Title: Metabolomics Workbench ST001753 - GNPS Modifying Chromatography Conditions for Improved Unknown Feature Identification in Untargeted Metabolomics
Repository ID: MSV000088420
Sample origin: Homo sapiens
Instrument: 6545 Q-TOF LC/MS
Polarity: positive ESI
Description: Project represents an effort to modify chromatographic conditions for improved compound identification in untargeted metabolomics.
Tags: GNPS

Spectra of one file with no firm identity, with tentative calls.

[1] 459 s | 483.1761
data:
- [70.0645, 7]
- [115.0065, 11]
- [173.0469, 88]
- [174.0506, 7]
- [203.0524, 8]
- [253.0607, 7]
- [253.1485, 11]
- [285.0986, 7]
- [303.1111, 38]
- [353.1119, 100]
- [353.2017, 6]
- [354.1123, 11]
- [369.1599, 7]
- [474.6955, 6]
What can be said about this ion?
Neutral losses: C6H12O6 to 303.1111. Fragments with one fitting formula: 70.0645 C4H8N+.

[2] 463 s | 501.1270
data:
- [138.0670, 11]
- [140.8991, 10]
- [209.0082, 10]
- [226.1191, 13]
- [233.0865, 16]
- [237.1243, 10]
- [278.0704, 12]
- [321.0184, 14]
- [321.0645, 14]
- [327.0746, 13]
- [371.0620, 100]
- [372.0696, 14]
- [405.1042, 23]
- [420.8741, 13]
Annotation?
Candidate ion formulas, none certain: C23H25N4O5S2+ (score 0.09, explains 87%). Neutral losses: C6H12O6 to 321.0645.

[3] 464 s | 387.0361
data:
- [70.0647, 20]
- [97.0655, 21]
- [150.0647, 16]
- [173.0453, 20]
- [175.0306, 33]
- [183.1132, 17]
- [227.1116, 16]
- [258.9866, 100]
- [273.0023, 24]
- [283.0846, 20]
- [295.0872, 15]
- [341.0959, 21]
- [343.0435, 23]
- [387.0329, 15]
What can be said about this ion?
Fragments with one fitting formula: 97.0655 C6H9O+, 70.0647 C4H8N+. Commonly read as 70.0647 (proline immonium), though other structures fit.
